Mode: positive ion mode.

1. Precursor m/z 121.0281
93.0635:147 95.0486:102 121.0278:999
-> Ion formula probably C7H5O2+. Another ion of the same compound would help confirm this. Elutes at 177 s.

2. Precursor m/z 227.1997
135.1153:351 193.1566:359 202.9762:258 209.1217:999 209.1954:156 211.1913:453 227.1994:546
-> Ion formula probably C14H27O2+. Elutes at 219 s.

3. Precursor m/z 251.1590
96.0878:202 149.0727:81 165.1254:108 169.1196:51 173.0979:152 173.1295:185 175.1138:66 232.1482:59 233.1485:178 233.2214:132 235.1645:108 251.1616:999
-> Losses from the precursor: H2O to 233.1485. Ion formula probably C13H24NaO3+. A better scan would help confirm this. Elutes at 235 s.

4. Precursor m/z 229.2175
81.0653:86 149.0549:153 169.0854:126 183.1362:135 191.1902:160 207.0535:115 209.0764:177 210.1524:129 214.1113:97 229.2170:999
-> Ion formula probably C14H29O2+. A better scan would help confirm this. Elutes at 243 s.

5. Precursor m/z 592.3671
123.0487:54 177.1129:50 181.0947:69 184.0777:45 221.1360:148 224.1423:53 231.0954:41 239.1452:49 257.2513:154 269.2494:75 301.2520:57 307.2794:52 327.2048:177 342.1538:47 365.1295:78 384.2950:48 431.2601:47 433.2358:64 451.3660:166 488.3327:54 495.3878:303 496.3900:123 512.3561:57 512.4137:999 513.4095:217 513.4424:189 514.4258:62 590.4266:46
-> Losses from the precursor: SO3 to 512.4137. Ion formula probably C26H58NO11S+. A better scan would help confirm this. Elutes at 367 s.

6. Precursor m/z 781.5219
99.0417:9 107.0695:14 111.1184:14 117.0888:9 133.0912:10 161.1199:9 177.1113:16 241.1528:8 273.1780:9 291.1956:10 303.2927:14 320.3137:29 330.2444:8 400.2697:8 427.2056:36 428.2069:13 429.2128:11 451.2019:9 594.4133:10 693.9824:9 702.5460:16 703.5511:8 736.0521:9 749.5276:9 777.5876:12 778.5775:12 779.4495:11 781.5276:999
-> Ion formula probably C38H78NaO14+. Another ion of the same compound would help confirm this. Elutes at 395 s.

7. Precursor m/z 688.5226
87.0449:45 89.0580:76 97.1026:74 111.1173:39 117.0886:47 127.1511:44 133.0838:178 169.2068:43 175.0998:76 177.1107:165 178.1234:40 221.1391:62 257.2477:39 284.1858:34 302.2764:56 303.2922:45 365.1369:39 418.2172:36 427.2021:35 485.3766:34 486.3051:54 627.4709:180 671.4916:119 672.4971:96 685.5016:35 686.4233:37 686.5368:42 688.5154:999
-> Main product ions: 671.4916 C34H71O12+, 627.4709 C32H67O11+, 177.1107 C8H17O4+. Ion formula probably C34H74NO12+. Elutes at 396 s.

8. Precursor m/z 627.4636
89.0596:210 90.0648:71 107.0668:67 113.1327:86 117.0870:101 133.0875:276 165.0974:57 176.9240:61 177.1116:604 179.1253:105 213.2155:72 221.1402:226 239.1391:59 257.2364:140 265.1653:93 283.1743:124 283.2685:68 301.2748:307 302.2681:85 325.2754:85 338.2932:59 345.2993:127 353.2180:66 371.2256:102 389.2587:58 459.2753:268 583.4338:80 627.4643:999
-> Peaks explained: 301.2748 C18H37O3+, 177.1116 C8H17O4+. [M+H]+ of C32H66O11; a weak lead is CCCCCCCCCCCCOCCOCCOCCOCCOCCOCCOCCOCCOCCOCCO or something close to it. (p = 0.68). Elutes at 397 s.
Structure candidates for C32H66O11 [M+H]+, most likely first: CCCCCCCCCCCCOCCOCCOCCOCCOCCOCCOCCOCCOCCOCCO (0.68) | not listed (0.32)

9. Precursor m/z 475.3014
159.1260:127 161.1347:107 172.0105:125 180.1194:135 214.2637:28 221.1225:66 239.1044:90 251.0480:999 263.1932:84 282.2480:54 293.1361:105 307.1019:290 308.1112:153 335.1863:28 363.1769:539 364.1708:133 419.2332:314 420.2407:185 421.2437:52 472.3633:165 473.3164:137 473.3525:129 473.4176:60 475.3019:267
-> Ion formula probably C28H44O4P+. Some main peaks are unassigned, so the spectrum may be mixed. Elutes at 546 s.

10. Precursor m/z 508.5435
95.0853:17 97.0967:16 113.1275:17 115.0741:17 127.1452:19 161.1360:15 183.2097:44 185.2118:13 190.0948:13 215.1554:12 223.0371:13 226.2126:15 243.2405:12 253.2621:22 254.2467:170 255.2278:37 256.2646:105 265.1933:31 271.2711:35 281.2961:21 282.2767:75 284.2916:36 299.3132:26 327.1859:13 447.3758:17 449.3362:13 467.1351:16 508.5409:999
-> Peaks explained: 282.2767 C18H36NO+, 256.2646 C16H34NO+, 254.2467 C16H32NO+. Ion formula probably C34H70NO+. (p = 0.60). Elutes at 584 s.
Structure candidates for C34H69NO [M+H]+, most likely first: N-octadecylhexadecanamide, CCCCCCCCCCCCCCCCCCNC(=O)CCCCCCCCCCCCCCC (0.18) | N-hexadecyloctadecanamide, CCCCCCCCCCCCCCCCCC(=O)NCCCCCCCCCCCCCCCC (0.06) | not listed (0.76)

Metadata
Organism or sample type: Homo sapiens
Mass spectrometer: maXis
Preparation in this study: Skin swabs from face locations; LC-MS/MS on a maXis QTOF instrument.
Run details: material: facial skin swab; treatment: Colgate facial cleanser; time: day 14, 24 hours after use
Study: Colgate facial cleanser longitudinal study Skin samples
